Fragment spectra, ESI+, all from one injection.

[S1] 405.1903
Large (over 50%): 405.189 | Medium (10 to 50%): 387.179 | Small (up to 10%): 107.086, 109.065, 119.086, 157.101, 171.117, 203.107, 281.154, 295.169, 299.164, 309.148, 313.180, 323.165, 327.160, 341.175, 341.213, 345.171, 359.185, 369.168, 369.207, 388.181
Likely formula C22H28O7 ([M+H]+, ion C22H29O7+). RT 439 s.
Fragment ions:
405.189 precursor
359.185 C21H27O5+
345.171 C20H25O5+
341.175 C21H25O4+
327.160 C20H23O4+
323.165 C21H23O3+
313.180 C20H25O3+
299.164 C19H23O3+
295.169 C20H23O2+
281.154 C19H21O2+
203.107 C13H15O2+
171.117 C13H15+
157.101 C12H13+
119.086 C9H11+
109.065 C7H9O+
107.086 C8H11+

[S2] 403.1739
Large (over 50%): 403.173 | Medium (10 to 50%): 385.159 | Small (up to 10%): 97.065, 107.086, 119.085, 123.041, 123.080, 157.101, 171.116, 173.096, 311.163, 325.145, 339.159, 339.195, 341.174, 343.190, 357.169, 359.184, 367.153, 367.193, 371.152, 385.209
Tentative composition C20H28NaO7+. This scan alone may not settle the call. RT 441 s.
Fragment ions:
403.173 precursor
359.184 C19H28NaO5+
357.169 C19H26NaO5+
311.163 C18H24NaO3+
173.096 C12H13O+
171.116 C13H15+
157.101 C12H13+
123.041 C5H8NaO2+
119.085 C9H11+
107.086 C8H11+
97.065 C6H9O+

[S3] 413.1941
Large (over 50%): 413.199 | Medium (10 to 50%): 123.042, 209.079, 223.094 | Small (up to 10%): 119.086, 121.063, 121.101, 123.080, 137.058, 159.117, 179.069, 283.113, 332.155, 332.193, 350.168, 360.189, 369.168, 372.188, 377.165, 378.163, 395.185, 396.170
Precursor loses H2O to 395.185. Small ions: 159.117 C12H15+, 121.101 C9H13+. No formula scored well. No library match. RT 445 s.

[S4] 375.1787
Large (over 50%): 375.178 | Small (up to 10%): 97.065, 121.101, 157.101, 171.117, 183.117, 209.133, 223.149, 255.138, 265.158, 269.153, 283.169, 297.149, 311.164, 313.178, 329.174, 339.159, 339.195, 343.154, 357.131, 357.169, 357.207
Precursor loses H2O to 357.169, CH4O to 343.154, 2 H2O to 339.159, CH2O2 to 329.174. Small ions: 171.117 C13H15+, 157.101 C12H13+, 121.101 C9H13+, 97.065 C6H9O+. No formula scored well. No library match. RT 447 s.

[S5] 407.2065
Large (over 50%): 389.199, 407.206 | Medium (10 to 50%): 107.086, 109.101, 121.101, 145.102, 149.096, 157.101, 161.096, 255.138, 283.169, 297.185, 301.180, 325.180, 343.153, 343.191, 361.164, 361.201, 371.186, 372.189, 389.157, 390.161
Likely formula C22H30O7 ([M+H]+, ion C22H31O7+). RT 447 s.
Fragment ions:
407.206 precursor
371.186 C22H27O5+
361.201 C21H29O5+
361.164 C20H25O6+
343.191 C21H27O4+
325.180 C21H25O3+
301.180 C19H25O3+
297.185 C20H25O2+
283.169 C19H23O2+
255.138 C17H19O2+
161.096 C11H13O+
157.101 C12H13+
149.096 C10H13O+
145.102 C11H13+
121.101 C9H13+
109.101 C8H13+
107.086 C8H11+

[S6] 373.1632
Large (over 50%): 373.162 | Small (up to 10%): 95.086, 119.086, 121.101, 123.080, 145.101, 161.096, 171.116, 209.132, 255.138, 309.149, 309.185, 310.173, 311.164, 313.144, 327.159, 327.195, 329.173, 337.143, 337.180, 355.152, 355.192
Tentative composition C19H26NaO6+. This ion alone may not settle the call. RT 449 s.
Fragment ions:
373.162 precursor
355.152 C19H24NaO5+
329.173 C18H26NaO4+
313.144 C19H21O4+
255.138 C17H19O2+
209.132 C16H17+
171.116 C13H15+
161.096 C11H13O+
145.101 C11H13+
121.101 C9H13+
119.086 C9H11+
95.086 C7H11+

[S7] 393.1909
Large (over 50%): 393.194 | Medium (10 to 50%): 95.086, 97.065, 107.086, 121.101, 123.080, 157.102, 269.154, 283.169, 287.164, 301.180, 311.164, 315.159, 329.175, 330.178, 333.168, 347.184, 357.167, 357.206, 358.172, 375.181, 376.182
Precursor loses H2O to 375.181, CH2O2 + H2O to 329.175. Small ions: 157.102 C12H13+, 121.101 C9H13+, 107.086 C8H11+, 97.065 C6H9O+, 95.086 C7H11+. No formula scored well. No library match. RT 450 s.

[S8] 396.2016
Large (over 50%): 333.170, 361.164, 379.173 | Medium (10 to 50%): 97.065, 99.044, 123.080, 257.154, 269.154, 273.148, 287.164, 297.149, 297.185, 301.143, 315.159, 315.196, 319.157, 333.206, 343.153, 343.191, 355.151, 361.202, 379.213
Likely formula C20H26O7 ([M+NH4]+, ion C20H30NO7+). RT 452 s.
Fragment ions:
361.164 C20H25O6+
343.153 C20H23O5+
333.170 C19H25O5+
315.159 C19H23O4+
301.143 C18H21O4+
297.149 C19H21O3+
287.164 C18H23O3+
273.148 C17H21O3+
269.154 C18H21O2+
257.154 C17H21O2+
99.044 C5H7O2+
97.065 C6H9O+

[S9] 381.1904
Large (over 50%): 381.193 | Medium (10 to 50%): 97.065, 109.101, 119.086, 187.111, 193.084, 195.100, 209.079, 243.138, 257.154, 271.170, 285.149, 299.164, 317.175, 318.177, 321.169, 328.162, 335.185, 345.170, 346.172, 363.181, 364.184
Tentative composition C20H29O7+. RT 452 s.
Fragment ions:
381.193 precursor
363.181 C20H27O6+
345.170 C20H25O5+
335.185 C19H27O5+
321.169 C18H25O5+
317.175 C19H25O4+
299.164 C19H23O3+
285.149 C18H21O3+
271.170 C18H23O2+
257.154 C17H21O2+
243.138 C16H19O2+
187.111 C13H15O+
119.086 C9H11+
109.101 C8H13+
97.065 C6H9O+

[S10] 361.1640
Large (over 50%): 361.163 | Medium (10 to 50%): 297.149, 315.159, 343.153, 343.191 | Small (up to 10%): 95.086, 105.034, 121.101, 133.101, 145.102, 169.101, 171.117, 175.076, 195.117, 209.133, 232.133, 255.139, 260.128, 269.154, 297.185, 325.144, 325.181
Likely formula C20H24O6 ([M+H]+, ion C20H25O6+). RT 454 s.
Fragment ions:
361.163 precursor
343.153 C20H23O5+
325.144 C20H21O4+
315.159 C19H23O4+
297.149 C19H21O3+
269.154 C18H21O2+
255.139 C17H19O2+
209.133 C16H17+
195.117 C15H15+
175.076 C11H11O2+
171.117 C13H15+
169.101 C13H13+
145.102 C11H13+
133.101 C10H13+
121.101 C9H13+
105.034 C7H5O+
95.086 C7H11+

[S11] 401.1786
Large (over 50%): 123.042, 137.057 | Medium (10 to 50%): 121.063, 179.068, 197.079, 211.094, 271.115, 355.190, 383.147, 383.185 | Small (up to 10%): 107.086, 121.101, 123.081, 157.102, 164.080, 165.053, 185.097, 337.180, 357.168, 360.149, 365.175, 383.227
Likely formula C17H30O9 ([M+Na]+, ion C17H30NaO9+). This scan alone may not settle the call. RT 458 s.
Fragment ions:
271.115 C11H20NaO6+
211.094 C9H16NaO4+
197.079 C8H14NaO4+
185.097 C13H13O+
179.068 C8H12NaO3+
165.053 C7H10NaO3+
157.102 C12H13+
137.057 C6H10NaO2+
123.042 C5H8NaO2+
121.101 C9H13+
121.063 C6H10NaO+
107.086 C8H11+

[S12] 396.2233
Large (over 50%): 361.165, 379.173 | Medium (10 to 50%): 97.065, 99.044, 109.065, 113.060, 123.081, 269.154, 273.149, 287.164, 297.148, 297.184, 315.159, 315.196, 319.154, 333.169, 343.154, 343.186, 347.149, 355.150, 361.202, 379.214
Tentative composition C17H34NO9+. This ion alone may not settle the call. Much of the strong signal is not assigned to this ion. RT 458 s.

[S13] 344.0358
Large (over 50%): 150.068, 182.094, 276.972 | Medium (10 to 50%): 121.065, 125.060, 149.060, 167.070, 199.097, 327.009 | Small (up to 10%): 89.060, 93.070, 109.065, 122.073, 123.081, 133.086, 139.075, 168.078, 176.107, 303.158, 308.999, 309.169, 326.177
Precursor loses NH3 to 327.009. Small ions: 125.060 C7H9O2+, 121.065 C8H9O+, 109.065 C7H9O+, 93.070 C7H9+. Tentative formulas, best first: C14H15ClNO5S+ (score 0.16, explains 94%). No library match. RT 459 s.

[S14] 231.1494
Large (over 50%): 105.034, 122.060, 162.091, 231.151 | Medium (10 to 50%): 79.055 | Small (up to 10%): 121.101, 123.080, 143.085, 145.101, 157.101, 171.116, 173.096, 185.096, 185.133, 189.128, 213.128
Tentative formulas, best first: C14H19N2O+ (score 0.75, explains 91%). If right, neutral C14H18N2O, [M+H]+. Under C14H19N2O+: assigned ions: 173.096 C12H13O+, 171.116 C13H15+, 162.091 C10H12NO+, 157.101 C12H13+, 143.085 C11H11+, 122.060 C7H8NO+, 105.034 C7H5O+, 79.055 C6H7+. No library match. RT 459 s.

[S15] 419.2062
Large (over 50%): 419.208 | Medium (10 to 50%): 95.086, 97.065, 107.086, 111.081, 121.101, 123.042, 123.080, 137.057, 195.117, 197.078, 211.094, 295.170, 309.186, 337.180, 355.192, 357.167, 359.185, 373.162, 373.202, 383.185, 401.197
Tentative composition C23H31O7+. RT 460 s.
Fragment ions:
419.208 precursor
401.197 C23H29O6+
383.185 C23H27O5+
373.202 C22H29O5+
359.185 C21H27O5+
337.180 C22H25O3+
309.186 C21H25O2+
295.170 C20H23O2+
195.117 C15H15+
121.101 C9H13+
111.081 C7H11O+
107.086 C8H11+
97.065 C6H9O+
95.086 C7H11+

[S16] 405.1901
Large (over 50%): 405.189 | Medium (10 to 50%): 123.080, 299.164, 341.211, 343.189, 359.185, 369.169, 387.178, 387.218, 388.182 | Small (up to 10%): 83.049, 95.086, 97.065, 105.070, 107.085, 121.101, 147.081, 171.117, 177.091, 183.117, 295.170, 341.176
Likely formula C22H28O7 ([M+H]+, ion C22H29O7+). RT 461 s.
Fragment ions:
405.189 precursor
359.185 C21H27O5+
341.176 C21H25O4+
299.164 C19H23O3+
295.170 C20H23O2+
183.117 C14H15+
177.091 C11H13O2+
171.117 C13H15+
147.081 C10H11O+
121.101 C9H13+
107.085 C8H11+
105.070 C8H9+
97.065 C6H9O+
95.086 C7H11+
83.049 C5H7O+

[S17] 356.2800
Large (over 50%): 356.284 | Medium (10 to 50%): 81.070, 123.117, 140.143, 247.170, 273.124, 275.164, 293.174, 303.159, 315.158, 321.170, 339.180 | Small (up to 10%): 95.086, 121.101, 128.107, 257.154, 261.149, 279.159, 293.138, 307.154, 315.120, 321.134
Small ions: 140.143 C9H18N+, 128.107 C7H14NO+, 123.117 C9H15+, 121.101 C9H13+, 95.086 C7H11+, 81.070 C6H9+. No formula scored well. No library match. RT 462 s.

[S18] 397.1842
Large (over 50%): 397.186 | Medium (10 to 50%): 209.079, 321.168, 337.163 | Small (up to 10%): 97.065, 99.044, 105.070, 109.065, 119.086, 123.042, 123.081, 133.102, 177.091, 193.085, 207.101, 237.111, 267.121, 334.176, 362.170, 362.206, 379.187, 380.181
Precursor loses C2H4O2 to 337.163. Small ions: 133.102 C10H13+, 119.086 C9H11+, 109.065 C7H9O+, 105.070 C8H9+, 99.044 C5H7O2+. No formula scored well. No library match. RT 464 s.

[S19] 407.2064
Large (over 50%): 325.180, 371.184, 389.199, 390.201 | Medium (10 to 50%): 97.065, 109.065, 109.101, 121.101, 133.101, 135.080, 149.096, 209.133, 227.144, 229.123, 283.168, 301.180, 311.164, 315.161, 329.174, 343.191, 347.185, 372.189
Precursor loses 2 H2O to 371.184, C2H4O2 to 347.185, CH2O2 + H2O to 343.191, C6H12O6 to 227.144. Small ions: 149.096 C10H13O+, 135.080 C9H11O+, 133.101 C10H13+, 121.101 C9H13+, 109.101 C8H13+, 109.065 C7H9O+, 97.065 C6H9O+. No formula scored well. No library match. RT 469 s.

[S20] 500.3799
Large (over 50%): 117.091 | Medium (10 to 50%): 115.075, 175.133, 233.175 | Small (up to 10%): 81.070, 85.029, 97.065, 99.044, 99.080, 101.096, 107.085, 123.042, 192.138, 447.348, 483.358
Likely PPG (8), CC(O)COC(C)COC(C)COC(C)COC(C)COC(C)COC(C)COC(C)CO (C24H50O9, [M+NH4]+). Likely class: Organooxygen compounds. RT 470 s.
Fragment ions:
233.175 C12H25O4+
175.133 C9H19O3+
117.091 C6H13O2+
115.075 C6H11O2+
107.085 C8H11+
101.096 C6H13O+
97.065 C6H9O+
Ranked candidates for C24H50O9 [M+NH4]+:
PPG (8), CC(O)COC(C)COC(C)COC(C)COC(C)COC(C)COC(C)COC(C)CO, p=0.75
OCCCOCCCOCCCOCCCOCCCOCCCOCCCOCCCO, p=0.05
CC(O)COC(C)COC(C)COC(C)COCC(C)OCC(C)OCC(C)OCC(C)O, p=0.04
none of these, p=0.16

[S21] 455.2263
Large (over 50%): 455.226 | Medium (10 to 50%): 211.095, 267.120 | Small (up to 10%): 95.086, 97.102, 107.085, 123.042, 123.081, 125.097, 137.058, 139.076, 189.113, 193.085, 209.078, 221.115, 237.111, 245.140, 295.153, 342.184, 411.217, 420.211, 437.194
Likely formula C21H36O9 ([M+Na]+, ion C21H36NaO9+). RT 472 s.
Fragment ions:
455.226 precursor
295.153 C16H23O5+
267.120 C12H20NaO5+
245.140 C12H21O5+
237.111 C11H18NaO4+
221.115 C11H18NaO3+
211.095 C9H16NaO4+
209.078 C9H14NaO4+
189.113 C9H17O4+
139.076 C8H11O2+
137.058 C6H10NaO2+
125.097 C8H13O+
123.042 C5H8NaO2+
107.085 C8H11+
97.102 C7H13+
95.086 C7H11+

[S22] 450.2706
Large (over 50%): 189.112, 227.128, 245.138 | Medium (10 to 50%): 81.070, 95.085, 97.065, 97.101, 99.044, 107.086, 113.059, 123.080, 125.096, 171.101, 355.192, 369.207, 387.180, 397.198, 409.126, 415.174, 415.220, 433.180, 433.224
Likely formula C21H36O9 ([M+NH4]+, ion C21H40NO9+). RT 473 s.
Fragment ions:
245.138 C12H21O5+
227.128 C12H19O4+
189.112 C9H17O4+
171.101 C9H15O3+
125.096 C8H13O+
113.059 C6H9O2+
107.086 C8H11+
99.044 C5H7O2+
97.101 C7H13+
97.065 C6H9O+
95.085 C7H11+
81.070 C6H9+

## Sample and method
Source given for the study: environmental samples
Instrument: Q Exactive
Sample: material: seawater dissolved organic matter extract; extract: PPL solid-phase extraction, methanol eluate
Title: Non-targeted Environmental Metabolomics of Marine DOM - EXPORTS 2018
